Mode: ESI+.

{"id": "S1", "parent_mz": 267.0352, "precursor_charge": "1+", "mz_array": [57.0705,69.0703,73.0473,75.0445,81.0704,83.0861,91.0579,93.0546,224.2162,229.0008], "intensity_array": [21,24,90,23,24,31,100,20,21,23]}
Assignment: Reads as metal adduct ion. This scan alone may not settle the call. Estimated probability 0.95. RT = 854 s

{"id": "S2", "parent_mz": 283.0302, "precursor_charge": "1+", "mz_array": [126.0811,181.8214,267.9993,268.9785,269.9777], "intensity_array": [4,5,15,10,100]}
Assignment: Reads as inorganic or metal-containing ion. This scan alone may not settle the call. Estimated probability 0.78. RT = 854 s

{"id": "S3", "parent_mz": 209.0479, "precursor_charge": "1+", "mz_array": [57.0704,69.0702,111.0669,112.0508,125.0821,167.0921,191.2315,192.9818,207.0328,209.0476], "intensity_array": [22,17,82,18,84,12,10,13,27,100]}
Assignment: Reads as metal adduct ion. This scan alone may not settle the call. Estimated probability 0.95. RT = 855 s

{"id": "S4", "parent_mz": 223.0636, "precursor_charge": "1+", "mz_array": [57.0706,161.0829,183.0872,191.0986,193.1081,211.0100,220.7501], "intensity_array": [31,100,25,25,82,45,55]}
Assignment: Reads as inorganic or metal-containing ion. This scan alone may not settle the call. Estimated probability 0.78. RT = 855 s

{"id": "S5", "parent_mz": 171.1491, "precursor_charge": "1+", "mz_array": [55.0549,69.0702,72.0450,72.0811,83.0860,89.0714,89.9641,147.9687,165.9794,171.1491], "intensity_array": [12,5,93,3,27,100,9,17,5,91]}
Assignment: C9H19N2O+; most likely C9H18N2O as [M+H]+. No structure assigned. Estimated probability 0.89. RT = 856 s.
Possible structures for C9H18N2O [M+H]+ (probability): 15% 3-Cyclohexyl-1,1-dimethylurea, CN(C)C(=O)NC1CCCCC1; 85% other
Fragment ions: 171.1491 = C9H19N2O+ precursor; 89.0714 = C3H9N2O+ (C6H10 lost); 83.0860 = C6H11+ (C3H8N2O lost); 72.0450 = C3H6NO+ (C6H13N lost); 69.0702 = C5H9+ (C4H10N2O lost); 55.0549 = C4H7+ (C5H12N2O lost)

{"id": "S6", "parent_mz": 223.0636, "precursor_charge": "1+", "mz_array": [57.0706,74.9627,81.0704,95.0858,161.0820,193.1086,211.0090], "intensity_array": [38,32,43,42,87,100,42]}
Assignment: Reads as inorganic or metal-containing ion. This scan alone may not settle the call. Estimated probability 0.78. RT = 856 s

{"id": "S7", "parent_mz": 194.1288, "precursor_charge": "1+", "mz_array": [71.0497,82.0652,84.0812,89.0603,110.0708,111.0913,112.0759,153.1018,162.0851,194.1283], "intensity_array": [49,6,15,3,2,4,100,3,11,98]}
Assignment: C10H16N3O+; most likely C10H15N3O as [M+H]+. No structure assigned. Estimated probability 0.70. RT = 856 s.
Fragment ions: 194.1283 = C10H16N3O+ precursor; 112.0759 = C6H10NO+ (C4H6N2 lost); 84.0812 = C5H10N+ (C5H6N2O lost); 82.0652 = C5H8N+ (C5H8N2O lost); 71.0497 = C4H7O+ (C6H9N3 lost)

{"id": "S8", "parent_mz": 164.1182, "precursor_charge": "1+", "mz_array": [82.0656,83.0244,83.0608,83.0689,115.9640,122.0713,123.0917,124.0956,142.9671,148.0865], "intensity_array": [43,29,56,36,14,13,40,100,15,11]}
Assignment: Tentative composition C9H14N3+. Some main peaks are unassigned, so the spectrum may be mixed. RT = 856 s

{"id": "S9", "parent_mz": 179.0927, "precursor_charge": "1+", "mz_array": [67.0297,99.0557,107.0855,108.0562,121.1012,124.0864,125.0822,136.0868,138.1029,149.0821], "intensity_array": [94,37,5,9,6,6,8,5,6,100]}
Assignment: Tentative composition C8H11N4O+. Estimated probability 0.79. RT = 857 s.
Fragment ions: 149.0821 = C7H9N4+ (CH2O lost); 136.0868 = C7H10N3+ (HNCO lost); 125.0822 = C5H9N4+ (C3H2O lost); 124.0864 = C6H10N3+ (C2HNO lost); 108.0562 = C5H6N3+ (C3H5NO lost); 99.0557 = C4H7N2O+ (C4H4N2 lost); 67.0297 = C3H3N2+ (C5H8N2O lost)

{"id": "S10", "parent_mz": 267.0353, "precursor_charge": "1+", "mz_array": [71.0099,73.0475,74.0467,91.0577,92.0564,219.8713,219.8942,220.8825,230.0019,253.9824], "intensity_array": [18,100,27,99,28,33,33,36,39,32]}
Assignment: Reads as metal adduct ion. This scan alone may not settle the call. Estimated probability 0.95. RT = 857 s

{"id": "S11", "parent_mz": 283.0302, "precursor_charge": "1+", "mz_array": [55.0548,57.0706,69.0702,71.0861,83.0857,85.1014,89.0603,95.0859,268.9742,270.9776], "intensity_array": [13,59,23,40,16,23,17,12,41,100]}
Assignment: Reads as inorganic or metal-containing ion. This scan alone may not settle the call. Estimated probability 0.78. RT = 857 s

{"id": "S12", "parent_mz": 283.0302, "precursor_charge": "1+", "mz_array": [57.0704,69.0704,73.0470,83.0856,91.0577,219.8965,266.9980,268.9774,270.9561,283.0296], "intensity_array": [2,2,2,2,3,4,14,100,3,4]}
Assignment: Reads as inorganic or metal-containing ion. Estimated probability 0.80. RT = 858 s

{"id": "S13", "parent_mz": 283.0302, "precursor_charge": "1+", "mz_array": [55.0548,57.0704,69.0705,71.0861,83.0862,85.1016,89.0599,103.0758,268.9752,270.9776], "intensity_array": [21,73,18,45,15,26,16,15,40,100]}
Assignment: Reads as inorganic or metal-containing ion. This scan alone may not settle the call. Estimated probability 0.78. RT = 858 s

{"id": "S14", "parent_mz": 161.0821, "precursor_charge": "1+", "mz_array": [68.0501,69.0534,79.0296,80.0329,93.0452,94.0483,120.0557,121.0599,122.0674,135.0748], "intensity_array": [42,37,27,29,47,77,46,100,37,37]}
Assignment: Tentative composition C8H9N4+. Some main peaks are unassigned, so the spectrum may be mixed. RT = 858 s

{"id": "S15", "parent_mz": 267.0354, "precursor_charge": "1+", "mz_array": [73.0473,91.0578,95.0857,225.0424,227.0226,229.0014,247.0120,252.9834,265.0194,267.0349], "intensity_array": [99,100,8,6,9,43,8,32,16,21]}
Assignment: Reads as metal adduct ion. This scan alone may not settle the call. Estimated probability 0.95. RT = 858 s

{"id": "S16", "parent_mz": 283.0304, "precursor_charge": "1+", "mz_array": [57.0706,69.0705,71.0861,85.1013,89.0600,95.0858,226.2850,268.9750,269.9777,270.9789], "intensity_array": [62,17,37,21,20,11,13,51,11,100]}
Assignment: Reads as inorganic or metal-containing ion. This scan alone may not settle the call. Estimated probability 0.78. RT = 859 s

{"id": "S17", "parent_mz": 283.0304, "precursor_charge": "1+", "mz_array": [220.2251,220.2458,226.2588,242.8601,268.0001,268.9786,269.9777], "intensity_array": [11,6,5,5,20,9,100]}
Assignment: Reads as inorganic or metal-containing ion. This scan alone may not settle the call. Estimated probability 0.78. RT = 859 s

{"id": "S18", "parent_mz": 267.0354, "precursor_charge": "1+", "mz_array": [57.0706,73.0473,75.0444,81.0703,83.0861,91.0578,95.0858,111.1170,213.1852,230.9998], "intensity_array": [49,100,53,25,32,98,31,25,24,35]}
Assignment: Reads as metal adduct ion. This scan alone may not settle the call. Estimated probability 0.95. RT = 859 s

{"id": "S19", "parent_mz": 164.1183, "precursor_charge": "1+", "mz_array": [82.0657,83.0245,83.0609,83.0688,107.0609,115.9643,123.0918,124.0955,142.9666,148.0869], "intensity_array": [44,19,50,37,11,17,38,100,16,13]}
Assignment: Tentative composition C9H14N3+. Some main peaks are unassigned, so the spectrum may be mixed. RT = 860 s

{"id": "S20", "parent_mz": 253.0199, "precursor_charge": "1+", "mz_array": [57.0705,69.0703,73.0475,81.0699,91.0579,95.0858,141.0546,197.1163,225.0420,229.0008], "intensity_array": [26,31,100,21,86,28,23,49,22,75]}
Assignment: Reads as siloxane background ion. This scan alone may not settle the call. Estimated probability 0.93. RT = 860 s

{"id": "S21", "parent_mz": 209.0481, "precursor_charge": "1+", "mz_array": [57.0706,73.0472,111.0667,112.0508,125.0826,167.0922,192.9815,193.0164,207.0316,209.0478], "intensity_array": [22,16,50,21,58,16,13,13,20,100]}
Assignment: Reads as metal adduct ion. This scan alone may not settle the call. Estimated probability 0.95. RT = 861 s

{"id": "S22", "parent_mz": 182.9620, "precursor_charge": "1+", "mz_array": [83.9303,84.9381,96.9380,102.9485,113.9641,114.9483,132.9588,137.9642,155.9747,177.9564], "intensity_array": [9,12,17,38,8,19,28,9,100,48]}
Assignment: Reads as inorganic or metal-containing ion. Estimated probability 0.80. RT = 861 s

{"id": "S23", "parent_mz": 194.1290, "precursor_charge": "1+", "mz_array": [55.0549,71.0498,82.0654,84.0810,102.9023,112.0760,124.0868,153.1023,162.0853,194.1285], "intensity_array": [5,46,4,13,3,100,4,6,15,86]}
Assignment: C10H16N3O+; most likely C10H15N3O as [M+H]+. No structure assigned. Estimated probability 0.71. RT = 862 s.
Fragment ions: 194.1285 = C10H16N3O+ precursor; 153.1023 = C8H13N2O+ (C2H3N lost); 112.0760 = C6H10NO+ (C4H6N2 lost); 84.0810 = C5H10N+ (C5H6N2O lost); 71.0498 = C4H7O+ (C6H9N3 lost); 55.0549 = C4H7+ (C6H9N3O lost)

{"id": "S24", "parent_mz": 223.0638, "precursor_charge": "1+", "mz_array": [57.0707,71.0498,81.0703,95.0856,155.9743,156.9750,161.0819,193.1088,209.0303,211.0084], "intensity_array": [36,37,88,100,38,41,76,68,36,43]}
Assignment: Reads as inorganic or metal-containing ion. This scan alone may not settle the call. Estimated probability 0.78. RT = 862 s

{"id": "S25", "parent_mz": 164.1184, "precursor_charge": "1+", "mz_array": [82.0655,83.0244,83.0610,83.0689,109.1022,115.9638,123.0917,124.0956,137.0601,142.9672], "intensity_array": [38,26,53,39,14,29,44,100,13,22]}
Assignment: Tentative composition C9H14N3+. Some main peaks are unassigned, so the spectrum may be mixed. RT = 863 s

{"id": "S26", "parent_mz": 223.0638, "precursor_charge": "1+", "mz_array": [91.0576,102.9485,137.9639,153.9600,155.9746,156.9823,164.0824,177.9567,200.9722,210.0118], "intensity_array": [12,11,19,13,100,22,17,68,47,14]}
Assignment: Reads as inorganic or metal-containing ion. Estimated probability 0.80. RT = 863 s

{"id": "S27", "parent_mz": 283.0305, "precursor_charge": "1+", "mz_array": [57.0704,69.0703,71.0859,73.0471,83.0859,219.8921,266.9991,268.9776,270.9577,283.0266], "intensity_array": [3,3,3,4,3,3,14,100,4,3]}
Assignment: Reads as inorganic or metal-containing ion. Estimated probability 0.80. RT = 863 s

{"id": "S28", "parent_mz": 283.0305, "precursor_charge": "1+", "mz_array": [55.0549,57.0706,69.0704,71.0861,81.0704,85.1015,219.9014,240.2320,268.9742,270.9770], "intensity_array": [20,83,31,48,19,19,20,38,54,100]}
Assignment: Reads as inorganic or metal-containing ion. This scan alone may not settle the call. Estimated probability 0.78. RT = 863 s

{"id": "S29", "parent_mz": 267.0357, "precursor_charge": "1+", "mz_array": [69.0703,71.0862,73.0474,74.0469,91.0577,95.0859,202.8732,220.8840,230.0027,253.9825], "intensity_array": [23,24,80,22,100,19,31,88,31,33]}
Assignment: Reads as metal adduct ion. This scan alone may not settle the call. Estimated probability 0.95. RT = 864 s

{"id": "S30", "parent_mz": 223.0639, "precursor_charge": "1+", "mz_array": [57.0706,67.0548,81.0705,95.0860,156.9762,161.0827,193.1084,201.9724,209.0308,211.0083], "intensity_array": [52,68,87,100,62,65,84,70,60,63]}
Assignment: Reads as inorganic or metal-containing ion. This scan alone may not settle the call. Estimated probability 0.78. RT = 864 s

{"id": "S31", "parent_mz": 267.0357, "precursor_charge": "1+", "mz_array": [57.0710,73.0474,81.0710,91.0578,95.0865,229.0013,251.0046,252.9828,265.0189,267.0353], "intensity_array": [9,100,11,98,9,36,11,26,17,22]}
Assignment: Reads as metal adduct ion. This scan alone may not settle the call. Estimated probability 0.95. RT = 864 s

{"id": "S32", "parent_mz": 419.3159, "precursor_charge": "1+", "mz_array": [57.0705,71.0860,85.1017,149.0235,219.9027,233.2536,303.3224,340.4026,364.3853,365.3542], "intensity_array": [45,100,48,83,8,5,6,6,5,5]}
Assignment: C26H43O4+; most likely C26H42O4 as [M+H]+. No structure assigned. Class: Benzene and substituted derivatives. Estimated probability 0.96. RT = 865 s.
Possible structures for C26H42O4 [M+H]+ (probability): 30% Diisononyl phthalate, CC(C)CCCCCCOC(=O)c1ccccc1C(=O)OCCCCCCC(C)C; 5% Bis(3,5,5-trimethylhexyl) phthalate, CC(CCOC(=O)c1ccccc1C(=O)OCCC(C)CC(C)(C)C)CC(C)(C)C; 3% bis(2,4-dimethylheptyl) benzene-1,2-dicarboxylate, CCCC(C)CC(C)COC(=O)c1ccccc1C(=O)OCC(C)CC(C)CCC; 62% other
Fragment ions: 149.0235 = C8H5O3+; 85.1017 = C6H13+; 71.0860 = C5H11+; 57.0705 = C4H9+

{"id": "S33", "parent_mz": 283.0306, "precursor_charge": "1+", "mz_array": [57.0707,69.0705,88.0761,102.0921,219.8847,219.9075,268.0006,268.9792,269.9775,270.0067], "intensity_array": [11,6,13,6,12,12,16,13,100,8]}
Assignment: Reads as inorganic or metal-containing ion. This scan alone may not settle the call. Estimated probability 0.78. RT = 865 s

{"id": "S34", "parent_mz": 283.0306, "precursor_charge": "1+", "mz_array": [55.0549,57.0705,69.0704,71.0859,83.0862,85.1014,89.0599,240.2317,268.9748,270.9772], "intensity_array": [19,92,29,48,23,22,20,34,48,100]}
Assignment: Reads as inorganic or metal-containing ion. This scan alone may not settle the call. Estimated probability 0.78. RT = 865 s

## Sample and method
Mass spectrometer: Q Exactive HF
Preparation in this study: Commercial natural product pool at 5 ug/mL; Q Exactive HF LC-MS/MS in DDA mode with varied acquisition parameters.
Material: commercial natural products pool
Dose: 5 ug/mL
Method: DDA, isotope exclusion off
Study: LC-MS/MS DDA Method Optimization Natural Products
